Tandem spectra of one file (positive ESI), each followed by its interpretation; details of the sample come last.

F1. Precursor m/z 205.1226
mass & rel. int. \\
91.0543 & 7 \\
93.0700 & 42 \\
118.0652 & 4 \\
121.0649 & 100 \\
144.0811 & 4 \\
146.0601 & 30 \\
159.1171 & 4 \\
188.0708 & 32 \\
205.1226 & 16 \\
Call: Composition C13H17O2+; not identified further. A better scan would help confirm this. tR 87 s.
Peak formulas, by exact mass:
  m/z 91.0543 C7H7+
  m/z 93.0700 C7H9+
  m/z 121.0649 C8H9O+ (loss of C5H8O)
  m/z 159.1171 C12H15+ (loss of CH2O2)
  m/z 205.1226 C13H17O2+ precursor

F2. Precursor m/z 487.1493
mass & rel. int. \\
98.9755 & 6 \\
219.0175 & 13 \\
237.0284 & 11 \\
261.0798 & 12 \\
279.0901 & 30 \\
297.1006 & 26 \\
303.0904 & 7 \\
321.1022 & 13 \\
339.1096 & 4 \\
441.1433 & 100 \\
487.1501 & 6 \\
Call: Neutral losses: CH2O2 to 441.1433. Candidate ion formulas, none certain: C19H27N4O9S+ (88% of fragment height). tR 89 s.

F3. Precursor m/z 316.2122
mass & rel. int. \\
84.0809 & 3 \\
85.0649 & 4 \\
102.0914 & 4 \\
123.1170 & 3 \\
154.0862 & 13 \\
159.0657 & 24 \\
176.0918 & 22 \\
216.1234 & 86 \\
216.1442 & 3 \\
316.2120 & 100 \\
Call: Tentatively COC(=O)CCC(=O)OCCN1C(C)(C)CC(O)CC1(C)C (C16H29NO5, [M+H]+). tR 89 s.
Candidates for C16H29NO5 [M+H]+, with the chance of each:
  COC(=O)CCC(=O)OCCN1C(C)(C)CC(O)CC1(C)C, p=0.65
  C=C(CC(=O)OC)OOCCN1C(C)(C)CC(O)CC1(C)C, p=0.06
  COC(=O)CCC(=O)OCCN1C(C)(C)CCC(O)C1(C)C, p=0.03
  other, p=0.26
Peak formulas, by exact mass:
  m/z 85.0649 C5H9O+
  m/z 102.0914 C5H12NO+
  m/z 154.0862 C8H12NO2+
  m/z 159.0657 C7H11O4+
  m/z 176.0918 C7H14NO4+
  m/z 216.1234 C10H18NO4+
  m/z 316.2120 C16H30NO5+ precursor

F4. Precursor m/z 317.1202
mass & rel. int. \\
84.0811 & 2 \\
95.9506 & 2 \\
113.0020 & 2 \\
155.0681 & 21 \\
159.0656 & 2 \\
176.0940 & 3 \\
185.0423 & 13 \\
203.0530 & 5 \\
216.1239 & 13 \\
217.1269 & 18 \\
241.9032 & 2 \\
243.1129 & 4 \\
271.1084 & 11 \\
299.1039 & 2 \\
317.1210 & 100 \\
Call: Ion C12H22NaO8+, likely [M+Na]+ of C12H22O8; structure open. tR 90 s.

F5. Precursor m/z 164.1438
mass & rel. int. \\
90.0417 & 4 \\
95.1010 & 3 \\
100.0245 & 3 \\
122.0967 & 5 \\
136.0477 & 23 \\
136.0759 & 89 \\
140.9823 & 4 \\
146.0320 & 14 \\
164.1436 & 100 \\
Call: Tentative composition C11H18N+. A better scan would help confirm this. tR 94 s.

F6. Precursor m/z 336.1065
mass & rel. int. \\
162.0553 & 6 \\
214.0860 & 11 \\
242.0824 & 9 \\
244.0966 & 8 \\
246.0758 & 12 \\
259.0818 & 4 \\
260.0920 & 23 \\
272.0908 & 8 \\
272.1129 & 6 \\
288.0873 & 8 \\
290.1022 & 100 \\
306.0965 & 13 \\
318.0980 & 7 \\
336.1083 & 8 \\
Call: Ion C16H18NO7+, likely [M+H]+ of C16H17NO7; structure open. tR 94 s.
Candidates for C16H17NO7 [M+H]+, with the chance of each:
  Salfredin A7, CC(C(=O)O)C1Cc2c(cc3c(c2O)CN(C(C)C(=O)O)C3=O)O1, p=0.13
  CCN1C(=O)c2c(cc3c(c2O)OCO3)C2=CC(O)C(O)C(O)C21, p=0.03
  other, p=0.84
Peak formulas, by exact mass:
  m/z 162.0553 C9H8NO2+
  m/z 214.0860 C13H12NO2+
  m/z 244.0966 C14H14NO3+ (loss of C2H4O4)
  m/z 246.0758 C13H12NO4+ (loss of C3H6O3)
  m/z 260.0920 C14H14NO4+ (loss of C2H4O3)
  m/z 288.0873 C15H14NO5+ (loss of CH4O2)
  m/z 290.1022 C15H16NO5+ (loss of CH2O2)
  m/z 306.0965 C15H16NO6+ (loss of CH2O)
  m/z 318.0980 C16H16NO6+ (loss of H2O)
  m/z 336.1083 C16H18NO7+ precursor

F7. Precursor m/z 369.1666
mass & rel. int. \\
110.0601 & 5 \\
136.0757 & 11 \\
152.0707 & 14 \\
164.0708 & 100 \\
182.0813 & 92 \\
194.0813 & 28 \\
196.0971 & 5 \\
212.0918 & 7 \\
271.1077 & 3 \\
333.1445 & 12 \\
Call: Tentative composition C17H25N2O7+. Another ion of the same compound would help confirm this. tR 96 s.
Peak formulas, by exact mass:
  m/z 110.0601 C6H8NO+
  m/z 136.0757 C8H10NO+
  m/z 152.0707 C8H10NO2+
  m/z 164.0708 C9H10NO2+
  m/z 182.0813 C9H12NO3+
  m/z 194.0813 C10H12NO3+
  m/z 196.0971 C10H14NO3+
  m/z 212.0918 C10H14NO4+
  m/z 333.1445 C17H21N2O5+ (loss of 2 H2O)

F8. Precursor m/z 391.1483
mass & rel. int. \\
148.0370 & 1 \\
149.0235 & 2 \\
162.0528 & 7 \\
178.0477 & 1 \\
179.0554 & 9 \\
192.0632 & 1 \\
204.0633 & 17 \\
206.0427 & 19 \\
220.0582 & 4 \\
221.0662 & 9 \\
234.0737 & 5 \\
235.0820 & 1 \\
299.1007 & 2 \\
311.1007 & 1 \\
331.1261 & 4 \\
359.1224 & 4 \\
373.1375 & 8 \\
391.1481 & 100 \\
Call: Neutral losses: H2O to 373.1375, CH4O to 359.1224, C2H4O2 to 331.1261. tR 97 s.

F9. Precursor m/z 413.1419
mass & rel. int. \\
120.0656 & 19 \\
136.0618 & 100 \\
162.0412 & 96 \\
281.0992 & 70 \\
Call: [M+H]+ of C15H20N6O8, probably N6-Threonylcarbamoyladenosine, CC(O)C(NC(=O)Nc1ncnc2c1ncn2C1OC(CO)C(O)C1O)C(=O)O. Likely class: Purine nucleosides. tR 101 s.
Candidates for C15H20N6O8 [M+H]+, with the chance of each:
  N6-Threonylcarbamoyladenosine, CC(O)C(NC(=O)Nc1ncnc2c1ncn2C1OC(CO)C(O)C1O)C(=O)O, p=0.76
  other, p=0.24
Peak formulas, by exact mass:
  m/z 120.0656 C4H10NO3+
  m/z 136.0618 C5H6N5+ protonated adenine
  m/z 162.0412 C6H4N5O+
  m/z 281.0992 C10H13N6O4+

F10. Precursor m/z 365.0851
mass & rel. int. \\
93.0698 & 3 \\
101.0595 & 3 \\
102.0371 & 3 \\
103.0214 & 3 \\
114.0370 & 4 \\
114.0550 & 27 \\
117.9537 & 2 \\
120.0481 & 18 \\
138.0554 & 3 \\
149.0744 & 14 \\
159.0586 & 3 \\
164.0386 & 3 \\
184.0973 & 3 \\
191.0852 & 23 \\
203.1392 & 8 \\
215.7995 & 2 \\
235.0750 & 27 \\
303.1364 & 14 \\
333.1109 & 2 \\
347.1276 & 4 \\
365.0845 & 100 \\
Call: Tentative composition C15H18NaO9+. A better scan would help confirm this. tR 101 s.

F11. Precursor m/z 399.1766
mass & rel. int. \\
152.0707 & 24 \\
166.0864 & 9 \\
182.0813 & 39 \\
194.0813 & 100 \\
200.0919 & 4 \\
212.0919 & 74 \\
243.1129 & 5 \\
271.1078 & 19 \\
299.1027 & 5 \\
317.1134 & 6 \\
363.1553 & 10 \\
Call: Tentative composition C18H27N2O8+. tR 102 s.
Peak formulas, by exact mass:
  m/z 152.0707 C8H10NO2+
  m/z 166.0864 C9H12NO2+
  m/z 182.0813 C9H12NO3+
  m/z 194.0813 C10H12NO3+
  m/z 212.0919 C10H14NO4+
  m/z 271.1078 C15H15N2O3+
  m/z 299.1027 C16H15N2O4+
  m/z 317.1134 C16H17N2O5+ (loss of C2H10O3)
  m/z 363.1553 C18H23N2O6+ (loss of 2 H2O)

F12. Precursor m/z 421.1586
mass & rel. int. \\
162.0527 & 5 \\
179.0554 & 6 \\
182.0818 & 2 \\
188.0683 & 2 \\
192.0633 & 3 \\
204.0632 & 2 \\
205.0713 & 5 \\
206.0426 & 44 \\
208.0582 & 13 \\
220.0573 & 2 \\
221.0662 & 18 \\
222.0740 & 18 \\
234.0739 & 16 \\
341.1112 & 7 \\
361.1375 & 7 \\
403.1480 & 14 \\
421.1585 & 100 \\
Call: Tentative composition C18H26N2NaO8+. tR 102 s.
Peak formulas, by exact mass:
  m/z 162.0527 C7H9NNaO2+
  m/z 179.0554 C6H11O6+
  m/z 188.0683 C9H11NNaO2+
  m/z 192.0633 C8H11NNaO3+
  m/z 204.0632 C9H11NNaO3+
  m/z 205.0713 C8H13O6+
  m/z 206.0426 C8H9NNaO4+
  m/z 208.0582 C8H11NNaO4+
  m/z 220.0573 C9H11NNaO4+
  m/z 221.0662 C8H13O7+
  m/z 222.0740 C9H13NNaO4+
  m/z 234.0739 C10H13NNaO4+
  m/z 361.1375 C16H22N2NaO6+ (loss of C2H4O2)
  m/z 403.1480 C18H24N2NaO7+ (loss of H2O)
  m/z 421.1585 C18H26N2NaO8+ precursor

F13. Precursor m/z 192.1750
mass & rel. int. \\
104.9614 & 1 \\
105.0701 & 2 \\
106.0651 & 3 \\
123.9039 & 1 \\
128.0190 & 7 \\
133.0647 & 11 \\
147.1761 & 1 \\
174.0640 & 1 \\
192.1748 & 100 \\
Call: Tentative composition C13H22N+. Another ion of the same compound would help confirm this. tR 103 s.

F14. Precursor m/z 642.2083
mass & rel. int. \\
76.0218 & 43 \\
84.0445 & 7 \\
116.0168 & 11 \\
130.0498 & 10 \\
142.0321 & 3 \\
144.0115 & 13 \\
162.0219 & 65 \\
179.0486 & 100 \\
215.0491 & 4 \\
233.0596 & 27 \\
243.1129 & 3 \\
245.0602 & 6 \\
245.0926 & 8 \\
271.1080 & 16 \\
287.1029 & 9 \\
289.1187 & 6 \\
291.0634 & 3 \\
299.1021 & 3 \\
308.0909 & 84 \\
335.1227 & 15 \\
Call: Tentative composition C26H36N5O12S+. Likely class: Carboxylic acids and derivatives. tR 104 s.
Peak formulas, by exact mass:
  m/z 76.0218 C2H6NS+
  m/z 84.0445 C4H6NO+
  m/z 116.0168 C4H6NOS+
  m/z 130.0498 C5H8NO3+
  m/z 144.0115 C5H6NO2S+
  m/z 162.0219 C5H8NO3S+

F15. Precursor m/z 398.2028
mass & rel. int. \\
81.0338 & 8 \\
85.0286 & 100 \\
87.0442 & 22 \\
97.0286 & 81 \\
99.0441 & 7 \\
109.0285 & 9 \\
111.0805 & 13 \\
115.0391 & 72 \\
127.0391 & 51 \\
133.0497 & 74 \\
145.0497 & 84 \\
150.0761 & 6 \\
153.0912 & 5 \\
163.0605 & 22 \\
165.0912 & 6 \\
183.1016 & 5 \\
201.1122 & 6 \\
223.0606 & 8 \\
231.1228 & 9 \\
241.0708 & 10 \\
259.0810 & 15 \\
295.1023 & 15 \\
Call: [M+NH4]+ of C16H28O10; a weak lead is C=C(C)CCOC1OC(COC2OCC(O)C(O)C2O)C(O)C(O)C1O or something close to it. Likely class: Fatty Acyls. tR 105 s.
Candidates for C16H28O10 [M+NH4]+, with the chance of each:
  C=C(C)CCOC1OC(COC2OCC(O)C(O)C2O)C(O)C(O)C1O, p=0.08
  C=C(C)CCOC1OC(COC2OC(CO)C(O)C2O)C(O)C(O)C1O, p=0.05
  CCC=CCOC1OC(COC2OCC(O)C(O)C2O)C(O)C(O)C1O, p=0.05
  other, p=0.82
Peak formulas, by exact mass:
  m/z 81.0338 C5H5O+
  m/z 85.0286 C4H5O2+
  m/z 87.0442 C4H7O2+
  m/z 97.0286 C5H5O2+
  m/z 99.0441 C5H7O2+
  m/z 109.0285 C6H5O2+
  m/z 111.0805 C7H11O+
  m/z 115.0391 C5H7O3+
  m/z 127.0391 C6H7O3+
  m/z 133.0497 C5H9O4+
  m/z 145.0497 C6H9O4+
  m/z 150.0761 C5H12NO4+
  m/z 153.0912 C9H13O2+
  m/z 163.0605 C6H11O5+
  m/z 165.0912 C10H13O2+
  m/z 183.1016 C10H15O3+
  m/z 201.1122 C10H17O4+
  m/z 231.1228 C11H19O5+
  m/z 295.1023 C11H19O9+

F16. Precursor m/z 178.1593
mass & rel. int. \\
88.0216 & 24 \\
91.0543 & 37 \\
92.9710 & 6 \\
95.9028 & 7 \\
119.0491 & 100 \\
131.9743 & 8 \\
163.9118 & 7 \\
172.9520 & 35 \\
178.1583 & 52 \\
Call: Tentative composition C12H20N+. A better scan would help confirm this. tR 107 s.

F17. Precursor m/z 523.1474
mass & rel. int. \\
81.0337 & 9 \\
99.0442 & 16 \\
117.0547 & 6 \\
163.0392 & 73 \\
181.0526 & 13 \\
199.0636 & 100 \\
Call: Fragments with one fitting formula: 117.0547 C5H9O3+, 99.0442 C5H7O2+, 81.0337 C5H5O+. Candidate ion formulas, none certain: C23H28N2O10P+ (95% of fragment height). tR 107 s.

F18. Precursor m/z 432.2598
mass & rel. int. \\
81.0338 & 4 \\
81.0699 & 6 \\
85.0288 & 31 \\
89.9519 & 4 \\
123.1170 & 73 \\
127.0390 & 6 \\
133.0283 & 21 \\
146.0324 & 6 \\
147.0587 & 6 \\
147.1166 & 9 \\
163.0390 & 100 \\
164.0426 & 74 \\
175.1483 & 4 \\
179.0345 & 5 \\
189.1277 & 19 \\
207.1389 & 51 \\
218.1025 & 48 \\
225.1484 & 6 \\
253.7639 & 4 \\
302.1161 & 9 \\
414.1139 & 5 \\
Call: Tentative composition C21H38NO8+. tR 113 s.
Peak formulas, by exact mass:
  m/z 81.0699 C6H9+
  m/z 85.0288 C4H5O2+
  m/z 123.1170 C9H15+
  m/z 127.0390 C6H7O3+
  m/z 133.0283 C8H5O2+
  m/z 147.1166 C11H15+
  m/z 163.0390 C9H7O3+
  m/z 175.1483 C13H19+
  m/z 179.0345 C9H7O4+
  m/z 189.1277 C13H17O+
  m/z 207.1389 C13H19O2+
  m/z 218.1025 C9H16NO5+
  m/z 225.1484 C13H21O3+

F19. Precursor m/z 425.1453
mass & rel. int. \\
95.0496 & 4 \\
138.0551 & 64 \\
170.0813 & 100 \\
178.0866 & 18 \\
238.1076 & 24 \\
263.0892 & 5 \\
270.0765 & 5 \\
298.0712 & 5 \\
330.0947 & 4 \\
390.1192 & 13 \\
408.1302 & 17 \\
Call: Fragments with one fitting formula: 170.0813 C8H12NO3+, 138.0551 C7H8NO2+. tR 114 s.

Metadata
Organism or sample type: Cucumis melo (melon)
Acquired on: Q Exactive
Time: 5 days
Material: leaves
Treatment: Bacillus subtilis triple mutant alone
Title: bacterized leaves
